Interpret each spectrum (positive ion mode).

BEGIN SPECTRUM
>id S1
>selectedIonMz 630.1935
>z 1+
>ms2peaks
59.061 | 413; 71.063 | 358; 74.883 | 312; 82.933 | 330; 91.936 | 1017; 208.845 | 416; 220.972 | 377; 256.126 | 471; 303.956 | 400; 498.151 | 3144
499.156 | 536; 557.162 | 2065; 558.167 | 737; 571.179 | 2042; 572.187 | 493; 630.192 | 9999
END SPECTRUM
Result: Mass differences fit C5H8O4 to 498.151. Low-mass fragments fit 59.061 C2H7N2+. Eluted at 2.9 min.

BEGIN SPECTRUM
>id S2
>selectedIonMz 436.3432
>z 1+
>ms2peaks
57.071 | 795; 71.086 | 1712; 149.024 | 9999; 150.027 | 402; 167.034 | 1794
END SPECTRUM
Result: C26H46NO4+; most likely C26H42O4 as [M+NH4]+. No structure assigned. Confidence 0.93. Eluted at 2.9 min.
Peak formulas, by exact mass: m/z 167.034 C8H7O4+; m/z 149.024 C8H5O3+; m/z 71.086 C5H11+; m/z 57.071 C4H9+
Chance of each structure for C26H42O4 [M+NH4]+: Dinonyl phthalate, CCCCCCCCCOC(=O)c1ccccc1C(=O)OCCCCCCCCC, p=11%; Octyl decyl phthalate, CCCCCCCCCCOC(=O)c1ccccc1C(=O)OCCCCCCCC, p=5%; 1-O-heptyl 2-O-undecyl benzene-1,2-dicarboxylate, CCCCCCCCCCCOC(=O)c1ccccc1C(=O)OCCCCCCC, p=4%; bis(2-ethylheptyl) benzene-1,2-dicarboxylate, CCCCCC(CC)COC(=O)c1ccccc1C(=O)OCC(CC)CCCCC, p=3%; none of these, p=77%

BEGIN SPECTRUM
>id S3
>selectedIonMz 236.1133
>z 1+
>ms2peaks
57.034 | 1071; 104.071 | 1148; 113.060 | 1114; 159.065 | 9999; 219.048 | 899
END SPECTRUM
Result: Likely triacetin, CC(=O)OCC(COC(C)=O)OC(C)=O or a close isomer (C9H14O6, [M+NH4]+). Confidence 0.84. Eluted at 3.0 min.
Peak formulas, by exact mass: m/z 159.065 C7H11O4+ loss of C2H7NO2; m/z 113.060 C6H9O2+; m/z 57.034 C3H5O+
Chance of each structure for C9H14O6 [M+NH4]+: triacetin, CC(=O)OCC(COC(C)=O)OC(C)=O, p=42%; 1,1-diacetyloxypropan-2-yl acetate, CC(=O)OC(C)C(OC(C)=O)OC(C)=O, p=4%; none of these, p=54%

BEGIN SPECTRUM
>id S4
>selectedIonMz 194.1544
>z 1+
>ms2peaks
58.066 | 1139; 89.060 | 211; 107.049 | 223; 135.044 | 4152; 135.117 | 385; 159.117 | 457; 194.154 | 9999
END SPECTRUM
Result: C12H20NO+; most likely C12H19NO as [M+H]+. No structure assigned. Eluted at 3.0 min.

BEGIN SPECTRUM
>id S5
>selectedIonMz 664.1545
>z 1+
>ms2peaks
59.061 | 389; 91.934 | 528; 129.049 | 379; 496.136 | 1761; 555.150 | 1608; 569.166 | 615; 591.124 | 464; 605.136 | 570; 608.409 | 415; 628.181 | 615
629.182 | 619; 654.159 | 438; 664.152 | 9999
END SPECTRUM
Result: Mass differences fit HCl to 628.181. Low-mass fragments fit 59.061 C2H7N2+. Eluted at 3.0 min.

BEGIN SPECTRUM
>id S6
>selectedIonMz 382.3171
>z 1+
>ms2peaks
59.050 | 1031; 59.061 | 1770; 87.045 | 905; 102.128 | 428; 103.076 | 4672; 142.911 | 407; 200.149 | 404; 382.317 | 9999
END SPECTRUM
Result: Low-mass fragments fit 103.076 C5H11O2+, 102.128 C6H16N+, 87.045 C4H7O2+, 59.061 C2H7N2+, 59.050 C3H7O+. Eluted at 3.1 min.

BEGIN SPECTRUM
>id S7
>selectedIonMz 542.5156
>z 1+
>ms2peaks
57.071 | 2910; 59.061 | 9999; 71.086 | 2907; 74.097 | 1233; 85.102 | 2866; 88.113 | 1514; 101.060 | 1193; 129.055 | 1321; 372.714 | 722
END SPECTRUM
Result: Low-mass fragments fit 88.113 C5H14N+, 85.102 C6H13+, 74.097 C4H12N+, 71.086 C5H11+, 59.061 C2H7N2+, 57.071 C4H9+. Eluted at 3.1 min.

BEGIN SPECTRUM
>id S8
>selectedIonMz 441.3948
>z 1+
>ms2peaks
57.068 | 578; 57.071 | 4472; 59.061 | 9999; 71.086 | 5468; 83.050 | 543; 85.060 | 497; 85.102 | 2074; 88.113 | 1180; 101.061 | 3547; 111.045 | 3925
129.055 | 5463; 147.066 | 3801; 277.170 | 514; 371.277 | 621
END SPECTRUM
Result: C27H53O4+; most likely C27H52O4 as [M+H]+. No structure assigned. Confidence 0.89. Eluted at 3.1 min.
Peak formulas, by exact mass: m/z 147.066 C6H11O4+; m/z 129.055 C6H9O3+; m/z 111.045 C6H7O2+; m/z 101.061 C5H9O2+; m/z 85.102 C6H13+; m/z 83.050 C5H7O+; m/z 71.086 C5H11+; m/z 57.071 C4H9+
Chance of each structure for C27H52O4 [M+H]+: CCCCCCCCCCCCCOC(=O)CCCCC(=O)OCCCCCCCC (in silico), p=14%; none of these, p=86%

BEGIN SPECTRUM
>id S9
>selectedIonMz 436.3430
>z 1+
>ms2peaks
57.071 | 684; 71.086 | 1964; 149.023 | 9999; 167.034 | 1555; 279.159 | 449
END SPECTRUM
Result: C26H46NO4+; most likely C26H42O4 as [M+NH4]+. No structure assigned. Confidence 0.93. Eluted at 3.1 min.
Peak formulas, by exact mass: m/z 167.034 C8H7O4+; m/z 149.023 C8H5O3+; m/z 71.086 C5H11+; m/z 57.071 C4H9+
Chance of each structure for C26H42O4 [M+NH4]+: Dinonyl phthalate, CCCCCCCCCOC(=O)c1ccccc1C(=O)OCCCCCCCCC, p=11%; Octyl decyl phthalate, CCCCCCCCCCOC(=O)c1ccccc1C(=O)OCCCCCCCC, p=5%; 1-O-heptyl 2-O-undecyl benzene-1,2-dicarboxylate, CCCCCCCCCCCOC(=O)c1ccccc1C(=O)OCCCCCCC, p=4%; bis(2-ethylheptyl) benzene-1,2-dicarboxylate, CCCCCC(CC)COC(=O)c1ccccc1C(=O)OCC(CC)CCCCC, p=3%; none of these, p=77%

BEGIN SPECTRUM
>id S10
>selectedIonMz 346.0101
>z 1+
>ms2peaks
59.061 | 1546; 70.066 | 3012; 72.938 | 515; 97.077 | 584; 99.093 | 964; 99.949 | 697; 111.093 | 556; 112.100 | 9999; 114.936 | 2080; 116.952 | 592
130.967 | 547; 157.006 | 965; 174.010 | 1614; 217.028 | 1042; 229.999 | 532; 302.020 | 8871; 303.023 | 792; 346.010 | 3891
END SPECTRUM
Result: Likely iron adduct ion: FeC10H14N2O8+. Confidence 0.56. Eluted at 3.1 min.

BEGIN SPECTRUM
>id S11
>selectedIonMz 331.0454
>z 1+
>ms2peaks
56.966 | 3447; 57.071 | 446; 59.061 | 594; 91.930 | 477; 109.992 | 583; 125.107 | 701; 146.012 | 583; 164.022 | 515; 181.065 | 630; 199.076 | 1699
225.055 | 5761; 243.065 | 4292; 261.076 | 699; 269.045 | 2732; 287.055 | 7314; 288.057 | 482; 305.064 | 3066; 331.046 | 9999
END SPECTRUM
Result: Mass differences fit CO2 to 287.055. Low-mass fragments fit 125.107 C7H13N2+, 59.061 C2H7N2+, 57.071 C4H9+. Eluted at 3.1 min.

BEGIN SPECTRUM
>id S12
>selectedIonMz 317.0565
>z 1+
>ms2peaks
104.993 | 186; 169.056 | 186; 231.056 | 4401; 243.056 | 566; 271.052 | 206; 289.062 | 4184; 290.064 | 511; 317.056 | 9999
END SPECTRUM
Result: Formula candidates: C13H14N2NaO4S+, score 0.16. Mass differences fit CO to 289.062, C2H2O3 to 243.056, C3H2O3 to 231.056. Eluted at 3.1 min.

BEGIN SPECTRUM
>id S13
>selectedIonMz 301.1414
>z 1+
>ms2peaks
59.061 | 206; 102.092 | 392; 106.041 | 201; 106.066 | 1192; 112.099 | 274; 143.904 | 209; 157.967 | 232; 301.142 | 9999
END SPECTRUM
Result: Best ion formula, uncertain: C16H22NaO4+. Possibly formed in the source. Eluted at 3.2 min.

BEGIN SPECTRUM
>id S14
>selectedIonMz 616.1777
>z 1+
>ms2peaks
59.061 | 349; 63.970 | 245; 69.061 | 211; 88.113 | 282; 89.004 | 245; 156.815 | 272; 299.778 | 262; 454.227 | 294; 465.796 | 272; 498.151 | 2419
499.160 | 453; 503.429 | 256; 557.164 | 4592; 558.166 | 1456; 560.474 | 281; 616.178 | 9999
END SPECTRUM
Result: Low-mass fragments fit 88.113 C5H14N+, 59.061 C2H7N2+. Eluted at 3.2 min.

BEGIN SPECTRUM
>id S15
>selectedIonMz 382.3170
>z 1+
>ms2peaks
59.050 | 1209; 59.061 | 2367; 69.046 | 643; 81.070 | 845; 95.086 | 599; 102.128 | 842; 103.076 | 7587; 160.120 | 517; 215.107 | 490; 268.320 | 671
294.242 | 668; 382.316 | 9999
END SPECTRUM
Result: Low-mass fragments fit 103.076 C5H11O2+, 102.128 C6H16N+, 95.086 C7H11+, 81.070 C6H9+, 69.046 C3H5N2+, 59.061 C2H7N2+, 59.050 C3H7O+. Eluted at 3.2 min.

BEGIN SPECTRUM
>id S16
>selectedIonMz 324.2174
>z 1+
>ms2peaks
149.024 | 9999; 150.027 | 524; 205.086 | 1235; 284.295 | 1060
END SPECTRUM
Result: [M+NH4]+ of C18H26O4; a weak lead is 2-O-(3-methylbutyl) 1-O-pentyl benzene-1,2-dicarboxylate, CCCCCOC(=O)c1ccccc1C(=O)OCCC(C)C or something close to it. Likely class: Benzene and substituted derivatives. Confidence 0.51. Eluted at 3.2 min.
Peak formulas, by exact mass: m/z 149.024 C8H5O3+

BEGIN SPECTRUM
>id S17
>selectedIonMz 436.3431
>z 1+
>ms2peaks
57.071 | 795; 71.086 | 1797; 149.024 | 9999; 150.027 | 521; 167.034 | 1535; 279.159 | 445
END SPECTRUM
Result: C26H46NO4+; most likely C26H42O4 as [M+NH4]+. No structure assigned. Confidence 0.93. Eluted at 3.2 min.
Peak formulas, by exact mass: m/z 279.159 C16H23O4+; m/z 167.034 C8H7O4+; m/z 149.024 C8H5O3+; m/z 71.086 C5H11+; m/z 57.071 C4H9+
Chance of each structure for C26H42O4 [M+NH4]+: Dinonyl phthalate, CCCCCCCCCOC(=O)c1ccccc1C(=O)OCCCCCCCCC, p=11%; Octyl decyl phthalate, CCCCCCCCCCOC(=O)c1ccccc1C(=O)OCCCCCCCC, p=5%; 1-O-heptyl 2-O-undecyl benzene-1,2-dicarboxylate, CCCCCCCCCCCOC(=O)c1ccccc1C(=O)OCCCCCCC, p=4%; bis(2-ethylheptyl) benzene-1,2-dicarboxylate, CCCCCC(CC)COC(=O)c1ccccc1C(=O)OCC(CC)CCCCC, p=3%; none of these, p=77%

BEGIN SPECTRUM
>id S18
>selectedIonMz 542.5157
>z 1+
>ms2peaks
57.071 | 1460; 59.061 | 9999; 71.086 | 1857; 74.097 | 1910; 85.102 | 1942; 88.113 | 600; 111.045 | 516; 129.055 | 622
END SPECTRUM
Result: Low-mass fragments fit 88.113 C5H14N+, 85.102 C6H13+, 74.097 C4H12N+, 71.086 C5H11+, 59.061 C2H7N2+, 57.071 C4H9+. Eluted at 3.2 min.

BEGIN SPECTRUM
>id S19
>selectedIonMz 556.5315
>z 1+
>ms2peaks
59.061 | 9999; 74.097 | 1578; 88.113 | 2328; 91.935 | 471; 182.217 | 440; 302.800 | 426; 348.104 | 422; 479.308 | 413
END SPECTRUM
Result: Low-mass fragments fit 88.113 C5H14N+, 74.097 C4H12N+, 59.061 C2H7N2+. Eluted at 3.3 min.

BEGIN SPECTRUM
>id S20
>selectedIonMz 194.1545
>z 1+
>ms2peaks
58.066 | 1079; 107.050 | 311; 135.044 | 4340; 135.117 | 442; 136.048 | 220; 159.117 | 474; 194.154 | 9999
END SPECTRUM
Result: C12H20NO+; most likely C12H19NO as [M+H]+. No structure assigned. Eluted at 3.3 min.

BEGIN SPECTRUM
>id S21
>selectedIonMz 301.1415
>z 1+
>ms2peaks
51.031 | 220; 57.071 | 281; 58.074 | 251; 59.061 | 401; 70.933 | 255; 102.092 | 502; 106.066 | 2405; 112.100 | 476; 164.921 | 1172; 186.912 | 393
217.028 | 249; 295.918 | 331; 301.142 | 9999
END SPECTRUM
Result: Best ion formula, uncertain: C16H22NaO4+. Possibly formed in the source. Eluted at 3.4 min.

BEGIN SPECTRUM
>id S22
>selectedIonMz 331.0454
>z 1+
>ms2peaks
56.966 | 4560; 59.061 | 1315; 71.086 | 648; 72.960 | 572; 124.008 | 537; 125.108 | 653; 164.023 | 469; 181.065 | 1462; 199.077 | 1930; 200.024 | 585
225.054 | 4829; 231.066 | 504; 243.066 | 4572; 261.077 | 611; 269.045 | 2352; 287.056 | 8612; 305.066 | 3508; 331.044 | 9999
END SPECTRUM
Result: Mass differences fit CO2 to 287.056. Low-mass fragments fit 125.108 C7H13N2+, 71.086 C5H11+, 59.061 C2H7N2+. Eluted at 3.5 min.

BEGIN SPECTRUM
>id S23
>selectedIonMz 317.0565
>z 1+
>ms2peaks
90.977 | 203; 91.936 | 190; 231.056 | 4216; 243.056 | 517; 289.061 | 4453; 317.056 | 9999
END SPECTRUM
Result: Formula candidates: C13H14N2NaO4S+, score 0.18; C10H13N4O6S+, score 0.11. Mass differences fit CO to 289.061, C2H2O3 to 243.056, C3H2O3 to 231.056. Eluted at 3.5 min.

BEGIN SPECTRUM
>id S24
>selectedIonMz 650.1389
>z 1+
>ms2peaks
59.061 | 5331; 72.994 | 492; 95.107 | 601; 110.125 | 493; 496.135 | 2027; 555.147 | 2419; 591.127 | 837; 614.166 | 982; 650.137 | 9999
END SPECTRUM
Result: Mass differences fit HCl to 614.166. Low-mass fragments fit 59.061 C2H7N2+. Eluted at 3.5 min.

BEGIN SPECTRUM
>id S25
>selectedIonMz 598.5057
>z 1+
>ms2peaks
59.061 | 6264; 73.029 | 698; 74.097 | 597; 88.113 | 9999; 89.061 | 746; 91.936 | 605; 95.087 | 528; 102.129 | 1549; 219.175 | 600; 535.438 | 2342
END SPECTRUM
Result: Low-mass fragments fit 102.129 C6H16N+, 95.087 C7H11+, 89.061 C4H9O2+, 88.113 C5H14N+, 74.097 C4H12N+, 73.029 C3H5O2+, 59.061 C2H7N2+. Eluted at 3.5 min.

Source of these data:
Organism: Homo sapiens
Study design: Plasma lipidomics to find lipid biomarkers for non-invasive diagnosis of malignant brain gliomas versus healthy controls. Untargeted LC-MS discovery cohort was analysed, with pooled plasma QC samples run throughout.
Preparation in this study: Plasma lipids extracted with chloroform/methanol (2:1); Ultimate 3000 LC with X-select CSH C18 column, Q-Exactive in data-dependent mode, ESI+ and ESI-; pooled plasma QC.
Extract: chloroform/methanol (2:1)
Material: plasma
Study: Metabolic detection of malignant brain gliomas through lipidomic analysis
Keywords: Malignant brain gliomas, Lipidomics
